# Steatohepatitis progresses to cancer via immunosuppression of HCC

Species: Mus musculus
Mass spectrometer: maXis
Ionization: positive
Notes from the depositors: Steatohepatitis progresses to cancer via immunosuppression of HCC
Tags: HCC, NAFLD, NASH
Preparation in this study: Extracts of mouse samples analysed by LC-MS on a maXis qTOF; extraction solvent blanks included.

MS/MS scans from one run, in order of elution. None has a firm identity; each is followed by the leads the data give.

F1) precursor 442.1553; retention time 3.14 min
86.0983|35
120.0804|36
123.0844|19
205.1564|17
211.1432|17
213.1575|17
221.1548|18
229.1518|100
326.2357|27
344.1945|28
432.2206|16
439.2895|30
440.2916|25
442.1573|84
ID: Small ions: 120.0804 C8H10N+.

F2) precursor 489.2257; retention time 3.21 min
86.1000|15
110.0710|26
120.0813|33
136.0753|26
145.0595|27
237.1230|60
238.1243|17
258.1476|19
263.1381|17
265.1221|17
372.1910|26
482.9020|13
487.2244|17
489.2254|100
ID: Small ions: 120.0813 C8H10N+, 110.0710 C5H8N3+.

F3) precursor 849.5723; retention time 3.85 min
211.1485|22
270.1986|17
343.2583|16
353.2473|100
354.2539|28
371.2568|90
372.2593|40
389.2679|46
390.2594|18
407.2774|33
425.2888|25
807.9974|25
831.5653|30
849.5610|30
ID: Best ion formula, uncertain: C48H81O12+. A better scan would help confirm this.

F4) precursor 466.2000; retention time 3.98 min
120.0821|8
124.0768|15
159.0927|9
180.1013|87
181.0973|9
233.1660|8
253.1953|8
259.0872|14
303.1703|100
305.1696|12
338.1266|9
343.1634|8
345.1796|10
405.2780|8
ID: Small ions: 124.0768 C7H10NO+.

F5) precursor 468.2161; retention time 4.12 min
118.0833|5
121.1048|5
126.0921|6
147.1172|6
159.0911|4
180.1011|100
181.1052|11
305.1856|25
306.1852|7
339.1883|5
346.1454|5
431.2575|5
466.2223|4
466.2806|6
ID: Small ions: 147.1172 C11H15+, 126.0921 C7H12NO+.

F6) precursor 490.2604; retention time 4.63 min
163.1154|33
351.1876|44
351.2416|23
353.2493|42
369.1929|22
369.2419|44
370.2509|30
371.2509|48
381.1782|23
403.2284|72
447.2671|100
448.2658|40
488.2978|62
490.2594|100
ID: Unassigned.

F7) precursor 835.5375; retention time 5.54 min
355.2676|7
371.2597|4 <C24H35O3+>
373.2720|5 <C22H38NaO3+>
407.2808|5 <C24H39O5+>
426.3119|5
429.2614|100
430.2648|24
431.2776|70 <C24H40NaO5+>
432.2763|13
631.4007|9 <C38H56NaO6+>
631.9087|13
632.4151|9
632.9111|5
835.5413|6 <C48H76NaO10+ precursor>
ID: Best ion formula, uncertain: C48H76NaO10+. Class: Steroids and steroid derivatives. Estimated probability 0.85.

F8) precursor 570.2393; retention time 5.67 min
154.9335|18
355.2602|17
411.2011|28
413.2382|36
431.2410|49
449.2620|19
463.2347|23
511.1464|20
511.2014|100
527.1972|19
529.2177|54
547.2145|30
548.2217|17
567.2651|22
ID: No confident match or formula.
